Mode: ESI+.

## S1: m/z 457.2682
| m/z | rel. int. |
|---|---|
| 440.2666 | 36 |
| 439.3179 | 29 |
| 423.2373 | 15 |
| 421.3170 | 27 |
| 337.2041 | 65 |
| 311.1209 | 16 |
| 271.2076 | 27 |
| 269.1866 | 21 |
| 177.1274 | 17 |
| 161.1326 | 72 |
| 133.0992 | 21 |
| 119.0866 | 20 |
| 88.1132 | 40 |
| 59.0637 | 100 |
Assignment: Small ions: 161.1326 C12H17+, 119.0866 C9H11+, 88.1132 C5H14N+. No confident formula. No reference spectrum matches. RT = 54 s

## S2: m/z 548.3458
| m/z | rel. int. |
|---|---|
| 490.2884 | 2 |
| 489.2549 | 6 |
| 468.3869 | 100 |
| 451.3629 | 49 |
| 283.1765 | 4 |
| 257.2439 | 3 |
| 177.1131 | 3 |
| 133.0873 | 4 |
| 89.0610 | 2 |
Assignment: Tentative composition C24H54NO10S+. RT = 56 s

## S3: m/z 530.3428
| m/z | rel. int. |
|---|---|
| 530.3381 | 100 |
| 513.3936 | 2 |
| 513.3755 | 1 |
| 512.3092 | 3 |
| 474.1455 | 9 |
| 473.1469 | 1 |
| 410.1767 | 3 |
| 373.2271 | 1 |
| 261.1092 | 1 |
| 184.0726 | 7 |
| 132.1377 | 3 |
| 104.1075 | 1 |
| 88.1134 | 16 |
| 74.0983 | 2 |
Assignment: Small ions: 132.1377 C7H18NO+, 104.1075 C5H14NO+. No confident formula. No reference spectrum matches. RT = 57 s

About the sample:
Species: Rattus norvegicus
Time: 106 week of age
Treatment: untrained control
Strain: high responder to training (HRT)
Material: plasma
Method: RP LC-QTOF
Sex: Female
Project: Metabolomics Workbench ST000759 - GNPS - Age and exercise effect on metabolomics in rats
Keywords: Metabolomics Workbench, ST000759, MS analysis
